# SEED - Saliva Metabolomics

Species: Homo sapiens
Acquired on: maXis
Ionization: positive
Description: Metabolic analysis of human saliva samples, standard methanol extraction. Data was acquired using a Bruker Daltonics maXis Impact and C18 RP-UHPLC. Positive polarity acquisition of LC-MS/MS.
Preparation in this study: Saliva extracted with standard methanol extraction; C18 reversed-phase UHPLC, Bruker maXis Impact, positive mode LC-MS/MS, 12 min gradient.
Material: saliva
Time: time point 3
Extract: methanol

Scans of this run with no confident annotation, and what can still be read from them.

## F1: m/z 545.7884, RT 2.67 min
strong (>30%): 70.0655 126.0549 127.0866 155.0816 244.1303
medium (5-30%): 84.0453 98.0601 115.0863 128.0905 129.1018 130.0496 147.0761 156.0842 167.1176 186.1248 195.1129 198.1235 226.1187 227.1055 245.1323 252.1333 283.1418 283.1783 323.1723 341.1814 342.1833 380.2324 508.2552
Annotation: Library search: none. No confident formula. Fragments with one fitting formula: 130.0496 C5H8NO3+, 127.0866 C6H11N2O+, 126.0549 C6H8NO2+, 115.0863 C5H11N2O+, 98.0601 C5H8NO+, 70.0655 C4H8N+.

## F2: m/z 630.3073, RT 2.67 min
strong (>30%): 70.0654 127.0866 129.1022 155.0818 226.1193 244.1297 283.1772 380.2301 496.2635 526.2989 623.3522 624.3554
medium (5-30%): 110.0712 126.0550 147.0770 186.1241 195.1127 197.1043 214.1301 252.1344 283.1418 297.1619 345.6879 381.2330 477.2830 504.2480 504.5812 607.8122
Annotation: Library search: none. No confident formula. Fragments with one fitting formula: 129.1022 C6H13N2O+, 127.0866 C6H11N2O+, 126.0550 C6H8NO2+, 70.0654 C4H8N+.

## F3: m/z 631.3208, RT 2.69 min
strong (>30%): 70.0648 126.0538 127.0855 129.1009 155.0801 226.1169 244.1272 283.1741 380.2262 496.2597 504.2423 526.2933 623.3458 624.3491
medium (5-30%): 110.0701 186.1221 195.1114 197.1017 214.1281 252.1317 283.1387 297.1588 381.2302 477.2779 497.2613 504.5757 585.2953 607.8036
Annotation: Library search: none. No confident formula. Fragments with one fitting formula: 110.0701 C5H8N3+, 70.0648 C4H8N+.

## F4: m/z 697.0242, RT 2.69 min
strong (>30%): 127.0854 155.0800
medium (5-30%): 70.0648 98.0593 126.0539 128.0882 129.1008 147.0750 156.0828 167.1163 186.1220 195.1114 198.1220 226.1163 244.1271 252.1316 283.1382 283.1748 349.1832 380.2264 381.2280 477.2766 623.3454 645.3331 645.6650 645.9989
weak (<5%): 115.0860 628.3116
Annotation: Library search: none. No confident formula. Fragments with one fitting formula: 147.0750 C5H11N2O3+, 70.0648 C4H8N+.

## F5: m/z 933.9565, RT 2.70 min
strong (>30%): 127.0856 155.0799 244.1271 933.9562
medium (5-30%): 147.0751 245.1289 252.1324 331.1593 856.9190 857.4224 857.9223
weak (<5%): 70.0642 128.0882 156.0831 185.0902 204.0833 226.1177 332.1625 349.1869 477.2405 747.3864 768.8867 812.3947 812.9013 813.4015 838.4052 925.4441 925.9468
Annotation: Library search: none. No confident formula. Fragments with one fitting formula: 147.0751 C5H11N2O3+, 70.0642 C4H8N+.

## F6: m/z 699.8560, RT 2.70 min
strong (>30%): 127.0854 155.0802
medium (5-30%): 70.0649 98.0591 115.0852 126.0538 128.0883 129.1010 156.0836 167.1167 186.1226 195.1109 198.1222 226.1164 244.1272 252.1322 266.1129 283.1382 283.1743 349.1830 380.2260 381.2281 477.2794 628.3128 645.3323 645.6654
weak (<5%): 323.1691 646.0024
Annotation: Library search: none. No confident formula. Fragments with one fitting formula: 115.0852 C5H11N2O+, 70.0649 C4H8N+.

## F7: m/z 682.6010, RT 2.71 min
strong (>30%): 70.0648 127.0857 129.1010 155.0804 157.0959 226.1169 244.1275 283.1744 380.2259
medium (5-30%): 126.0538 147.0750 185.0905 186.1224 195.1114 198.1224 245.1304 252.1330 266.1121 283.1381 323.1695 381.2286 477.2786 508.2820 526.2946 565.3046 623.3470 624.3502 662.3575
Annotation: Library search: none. No confident formula. Fragments with one fitting formula: 147.0750 C5H11N2O3+, 70.0648 C4H8N+.

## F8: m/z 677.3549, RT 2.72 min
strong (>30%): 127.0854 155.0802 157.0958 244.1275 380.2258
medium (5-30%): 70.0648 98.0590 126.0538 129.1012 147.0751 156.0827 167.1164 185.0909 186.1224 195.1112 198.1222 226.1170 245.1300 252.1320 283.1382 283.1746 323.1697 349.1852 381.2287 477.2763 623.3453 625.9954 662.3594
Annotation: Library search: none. No confident formula. Fragments with one fitting formula: 147.0751 C5H11N2O3+, 70.0648 C4H8N+.

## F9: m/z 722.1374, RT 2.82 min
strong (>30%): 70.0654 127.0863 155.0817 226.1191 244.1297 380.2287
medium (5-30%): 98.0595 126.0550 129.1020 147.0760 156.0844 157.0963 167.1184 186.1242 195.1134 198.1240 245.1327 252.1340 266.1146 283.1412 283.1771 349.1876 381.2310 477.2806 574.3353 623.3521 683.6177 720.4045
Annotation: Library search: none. No confident formula. Fragments with one fitting formula: 167.1184 C9H15N2O+, 126.0550 C6H8NO2+, 70.0654 C4H8N+.

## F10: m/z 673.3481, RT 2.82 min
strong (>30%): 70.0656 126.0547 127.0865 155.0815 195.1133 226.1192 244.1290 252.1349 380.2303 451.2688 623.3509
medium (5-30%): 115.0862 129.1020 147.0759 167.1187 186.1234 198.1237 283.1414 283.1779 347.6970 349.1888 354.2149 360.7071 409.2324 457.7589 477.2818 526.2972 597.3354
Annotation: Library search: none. No confident formula. Fragments with one fitting formula: 147.0759 C5H11N2O3+, 127.0865 C6H11N2O+, 115.0862 C5H11N2O+, 70.0656 C4H8N+.

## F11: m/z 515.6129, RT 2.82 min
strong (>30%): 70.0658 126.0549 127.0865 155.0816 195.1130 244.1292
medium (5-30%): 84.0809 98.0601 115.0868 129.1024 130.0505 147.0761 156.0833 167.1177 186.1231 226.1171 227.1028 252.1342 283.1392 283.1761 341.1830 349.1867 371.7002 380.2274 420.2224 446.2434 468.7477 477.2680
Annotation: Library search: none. No confident formula. Fragments with one fitting formula: 167.1177 C9H15N2O+, 130.0505 C5H8NO3+, 129.1024 C6H13N2O+, 127.0865 C6H11N2O+, 126.0549 C6H8NO2+, 115.0868 C5H11N2O+, 98.0601 C5H8NO+, 84.0809 C5H10N+, 70.0658 C4H8N+.

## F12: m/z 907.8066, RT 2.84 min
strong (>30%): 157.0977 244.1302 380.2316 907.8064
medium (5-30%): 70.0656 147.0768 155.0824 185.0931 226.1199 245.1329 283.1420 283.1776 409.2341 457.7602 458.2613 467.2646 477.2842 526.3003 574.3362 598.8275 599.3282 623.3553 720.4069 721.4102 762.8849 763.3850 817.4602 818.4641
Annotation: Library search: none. No confident formula. Fragments with one fitting formula: 70.0656 C4H8N+.

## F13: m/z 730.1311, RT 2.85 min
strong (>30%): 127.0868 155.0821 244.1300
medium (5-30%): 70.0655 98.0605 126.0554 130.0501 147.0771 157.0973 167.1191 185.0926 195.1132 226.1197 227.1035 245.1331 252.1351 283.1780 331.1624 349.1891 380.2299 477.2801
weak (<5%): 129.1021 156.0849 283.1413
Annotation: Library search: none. No confident formula. Fragments with one fitting formula: 130.0501 C5H8NO3+, 127.0868 C6H11N2O+, 126.0554 C6H8NO2+, 98.0605 C5H8NO+, 70.0655 C4H8N+.

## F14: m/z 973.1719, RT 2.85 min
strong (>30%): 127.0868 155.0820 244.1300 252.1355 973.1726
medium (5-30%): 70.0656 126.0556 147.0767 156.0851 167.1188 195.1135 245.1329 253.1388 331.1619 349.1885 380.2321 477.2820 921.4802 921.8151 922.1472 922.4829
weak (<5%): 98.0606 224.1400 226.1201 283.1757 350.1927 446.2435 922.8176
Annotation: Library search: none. No confident formula. Fragments with one fitting formula: 127.0868 C6H11N2O+, 126.0556 C6H8NO2+, 70.0656 C4H8N+.

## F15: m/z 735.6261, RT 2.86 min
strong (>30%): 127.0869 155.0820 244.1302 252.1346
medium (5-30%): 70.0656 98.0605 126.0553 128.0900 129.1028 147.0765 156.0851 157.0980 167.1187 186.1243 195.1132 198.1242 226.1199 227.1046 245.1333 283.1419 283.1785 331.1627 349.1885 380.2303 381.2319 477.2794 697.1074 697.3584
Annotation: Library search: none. No confident formula. Fragments with one fitting formula: 129.1028 C6H13N2O+, 127.0869 C6H11N2O+, 126.0553 C6H8NO2+, 98.0605 C5H8NO+, 70.0656 C4H8N+.
